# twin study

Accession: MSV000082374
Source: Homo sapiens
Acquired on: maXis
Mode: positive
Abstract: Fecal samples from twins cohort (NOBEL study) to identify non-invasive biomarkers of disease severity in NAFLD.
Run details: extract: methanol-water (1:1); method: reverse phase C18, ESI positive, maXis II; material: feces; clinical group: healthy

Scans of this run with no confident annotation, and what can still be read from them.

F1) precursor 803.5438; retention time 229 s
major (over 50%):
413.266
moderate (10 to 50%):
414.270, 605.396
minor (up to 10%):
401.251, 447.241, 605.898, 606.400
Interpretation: Composition C48H76NaO8+; not identified further. A better scan would help confirm this. Confidence 0.96.

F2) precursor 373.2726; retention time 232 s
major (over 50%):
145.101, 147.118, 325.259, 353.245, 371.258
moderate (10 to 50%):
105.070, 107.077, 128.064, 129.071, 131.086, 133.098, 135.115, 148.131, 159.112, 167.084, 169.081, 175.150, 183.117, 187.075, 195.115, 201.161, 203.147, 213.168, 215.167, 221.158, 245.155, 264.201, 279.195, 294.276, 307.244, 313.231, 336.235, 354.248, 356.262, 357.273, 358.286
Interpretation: Ion formula probably C24H37O3+. Much of the strong signal is not assigned to this ion.

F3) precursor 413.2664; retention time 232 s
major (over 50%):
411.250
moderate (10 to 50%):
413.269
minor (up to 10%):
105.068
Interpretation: Ion formula probably C24H38NaO4+.

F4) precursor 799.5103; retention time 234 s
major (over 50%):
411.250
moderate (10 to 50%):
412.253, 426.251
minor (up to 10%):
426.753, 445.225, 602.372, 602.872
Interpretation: Ion formula probably C48H72NaO8+. A better scan would help confirm this. Confidence 0.78.
Peak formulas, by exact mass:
  m/z 426.251 C28H35NaO2+•
  m/z 411.250 C24H36NaO4+

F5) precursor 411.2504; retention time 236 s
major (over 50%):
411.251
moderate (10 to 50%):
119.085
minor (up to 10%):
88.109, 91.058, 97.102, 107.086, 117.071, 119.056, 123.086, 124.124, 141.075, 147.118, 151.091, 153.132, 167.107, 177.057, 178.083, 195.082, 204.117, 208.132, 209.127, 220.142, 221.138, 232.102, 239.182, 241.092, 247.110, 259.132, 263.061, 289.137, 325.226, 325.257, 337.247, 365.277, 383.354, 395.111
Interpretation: Composition C24H36NaO4+; not identified further. Another ion of the same compound would help confirm this.

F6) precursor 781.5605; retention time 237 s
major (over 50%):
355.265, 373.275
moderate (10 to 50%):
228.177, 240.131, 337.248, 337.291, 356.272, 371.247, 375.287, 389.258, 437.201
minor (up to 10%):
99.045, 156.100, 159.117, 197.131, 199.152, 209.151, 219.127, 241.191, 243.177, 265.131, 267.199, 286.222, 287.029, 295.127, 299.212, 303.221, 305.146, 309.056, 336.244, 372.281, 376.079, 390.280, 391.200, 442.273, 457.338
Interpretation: Ion formula probably C48H77O8+.

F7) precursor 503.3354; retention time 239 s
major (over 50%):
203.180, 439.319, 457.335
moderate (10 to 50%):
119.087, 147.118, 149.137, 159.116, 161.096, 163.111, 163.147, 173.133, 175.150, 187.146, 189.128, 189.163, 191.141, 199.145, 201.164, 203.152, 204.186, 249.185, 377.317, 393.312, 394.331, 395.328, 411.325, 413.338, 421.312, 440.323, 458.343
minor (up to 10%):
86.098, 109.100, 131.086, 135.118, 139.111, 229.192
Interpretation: Composition C30H47O6+; not identified further. A better scan would help confirm this.

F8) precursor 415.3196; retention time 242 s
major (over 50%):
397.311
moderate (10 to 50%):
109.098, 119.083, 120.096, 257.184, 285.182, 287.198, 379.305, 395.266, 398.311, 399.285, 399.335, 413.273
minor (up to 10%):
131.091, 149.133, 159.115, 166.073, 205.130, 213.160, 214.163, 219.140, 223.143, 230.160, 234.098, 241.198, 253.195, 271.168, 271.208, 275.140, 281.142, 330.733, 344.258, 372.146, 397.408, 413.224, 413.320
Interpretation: Composition C27H43O3+; not identified further. Much of the strong signal is not assigned to this ion.

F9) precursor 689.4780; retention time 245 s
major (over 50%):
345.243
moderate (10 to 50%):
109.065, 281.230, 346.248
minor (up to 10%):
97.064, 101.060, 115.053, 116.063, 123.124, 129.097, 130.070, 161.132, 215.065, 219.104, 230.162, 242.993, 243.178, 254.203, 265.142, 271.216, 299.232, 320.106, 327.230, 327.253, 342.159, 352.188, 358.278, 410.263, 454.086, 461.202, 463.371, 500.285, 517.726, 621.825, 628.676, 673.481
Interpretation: Ion formula probably C44H65O6+. A better scan would help confirm this. Confidence 0.80.
Peak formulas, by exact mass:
  m/z 345.243 C22H33O3+
  m/z 327.253 C19H35O4+
  m/z 265.142 C15H21O4+
  m/z 161.132 C12H17+
  m/z 115.053 C9H7+
  m/z 109.065 C7H9O+
  m/z 101.060 C5H9O2+
  m/z 97.064 C6H9O+

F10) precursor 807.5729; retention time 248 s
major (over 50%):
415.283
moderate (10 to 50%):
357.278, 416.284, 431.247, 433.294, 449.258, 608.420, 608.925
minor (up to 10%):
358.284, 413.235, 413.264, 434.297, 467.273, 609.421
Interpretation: Composition C48H80NaO8+; not identified further. A better scan would help confirm this. Confidence 0.95.
Peak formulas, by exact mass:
  m/z 413.264 C24H38NaO4+

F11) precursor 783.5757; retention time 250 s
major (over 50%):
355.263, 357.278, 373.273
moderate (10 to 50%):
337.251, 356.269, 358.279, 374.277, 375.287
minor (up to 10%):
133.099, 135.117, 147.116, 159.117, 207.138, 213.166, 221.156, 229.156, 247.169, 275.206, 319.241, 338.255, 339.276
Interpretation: [M+H]+ of C48H78O8; a weak lead is CC(CCC(=O)O)C1CCC2C3C(O)CC4CC(OC(=O)CCC(C)C5CCC6C7C(O)CC8CC(O)CCC8(C)C7CC(O)C56C)CCC4(C)C3CCC12C or something close to it. Confidence 0.51.
Peak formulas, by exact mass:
  m/z 373.273 C24H37O3+
  m/z 357.278 C24H37O2+
  m/z 355.263 C24H35O2+
  m/z 337.251 C24H33O+
  m/z 319.241 C24H31+
  m/z 247.169 C16H23O2+
  m/z 207.138 C13H19O2+
  m/z 159.117 C12H15+
  m/z 147.116 C11H15+
  m/z 135.117 C10H15+
Candidates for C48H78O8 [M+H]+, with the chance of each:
  38% CC(CCC(=O)O)C1CCC2C3C(O)CC4CC(OC(=O)CCC(C)C5CCC6C7C(O)CC8CC(O)CCC8(C)C7CC(O)C56C)CCC4(C)C3CCC12C
  10% CC(CCC(=O)OC1CCC2(C)C(C1)CC(O)C1C2CC(O)C2(C)C(C(C)CCC(=O)O)CCC12)C1CCC2C3CCC4CC(O)CCC4(C)C3CC(O)C12C
  7% CC(CCC(=O)OC1CCC2(C)C(C1)CC(O)C1C2CC(O)C2(C)C(C(C)CCC(=O)O)CCC12)C1CCC2C3C(O)CC4CC(O)CCC4(C)C3CCC12C
  45% other

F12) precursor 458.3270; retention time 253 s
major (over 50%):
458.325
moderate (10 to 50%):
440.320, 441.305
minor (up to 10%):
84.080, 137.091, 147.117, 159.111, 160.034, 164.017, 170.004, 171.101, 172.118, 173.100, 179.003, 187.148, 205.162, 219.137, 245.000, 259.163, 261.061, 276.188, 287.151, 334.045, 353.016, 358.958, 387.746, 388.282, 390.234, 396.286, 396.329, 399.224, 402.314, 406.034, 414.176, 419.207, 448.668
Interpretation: Ion formula probably C28H44NO4+.

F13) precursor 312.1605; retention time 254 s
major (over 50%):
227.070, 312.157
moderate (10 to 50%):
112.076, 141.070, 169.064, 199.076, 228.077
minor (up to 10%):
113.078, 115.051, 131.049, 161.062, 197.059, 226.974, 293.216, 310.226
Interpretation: [M+H]+ of C19H21NO3; best candidate, uncertain: Piperettine, O=C(C=CC=CC=Cc1ccc2c(c1)OCO2)N1CCCCC1. Confidence 0.51.
Peak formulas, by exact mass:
  m/z 312.157 C19H22NO3+ precursor
  m/z 228.077 C14H12O3+•
  m/z 227.070 C14H11O3+ (C5H11N lost)
  m/z 199.076 C13H11O2+
  m/z 197.059 C13H9O2+
  m/z 169.064 C12H9O+
  m/z 141.070 C11H9+
  m/z 131.049 C9H7O+
  m/z 112.076 C6H10NO+
Candidates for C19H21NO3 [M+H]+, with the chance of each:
  51% Piperettine, O=C(C=CC=CC=Cc1ccc2c(c1)OCO2)N1CCCCC1
  49% other

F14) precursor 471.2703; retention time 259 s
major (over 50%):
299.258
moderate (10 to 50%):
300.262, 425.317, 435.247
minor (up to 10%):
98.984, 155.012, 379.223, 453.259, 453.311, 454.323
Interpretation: Likely the lipid LPG 15:0 (C21H43O9P, [M+H]+). Confidence 0.84.
Peak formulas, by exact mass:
  m/z 453.259 C21H42O8P+ (H2O lost)
  m/z 379.223 C18H36O6P+ (C3H8O3 lost)
  m/z 299.258 C18H35O3+
  m/z 98.984 H4O4P+

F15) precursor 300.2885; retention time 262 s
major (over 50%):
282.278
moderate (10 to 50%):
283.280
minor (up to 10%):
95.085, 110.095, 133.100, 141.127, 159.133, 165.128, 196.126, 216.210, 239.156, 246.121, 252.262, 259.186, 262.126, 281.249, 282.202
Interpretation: Ion formula probably C18H38NO2+. Confidence 0.84.
Peak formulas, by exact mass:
  m/z 282.278 C18H36NO+ (H2O lost)
  m/z 165.128 C11H17O+
  m/z 141.127 C9H17O+
  m/z 95.085 C7H11+

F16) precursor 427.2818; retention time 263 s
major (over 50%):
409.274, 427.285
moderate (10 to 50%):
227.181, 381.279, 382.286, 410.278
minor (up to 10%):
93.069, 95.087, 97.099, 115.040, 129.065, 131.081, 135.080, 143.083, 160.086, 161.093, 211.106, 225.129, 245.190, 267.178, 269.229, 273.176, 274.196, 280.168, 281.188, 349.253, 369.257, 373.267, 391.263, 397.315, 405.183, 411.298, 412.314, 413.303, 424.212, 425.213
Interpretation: Ion formula probably C27H39O4+. A better scan would help confirm this. Confidence 0.90.
Peak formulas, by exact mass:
  m/z 427.285 C27H39O4+ precursor
  m/z 409.274 C27H37O3+ (H2O lost)
  m/z 391.263 C27H35O2+ (2 H2O lost)
  m/z 382.286 C26H38O2+•
  m/z 381.279 C26H37O2+ (CH2O2 lost)
  m/z 349.253 C25H33O+ (C2H6O3 lost)
  m/z 245.190 C17H25O+
  m/z 135.080 C9H11O+
  m/z 93.069 C7H9+
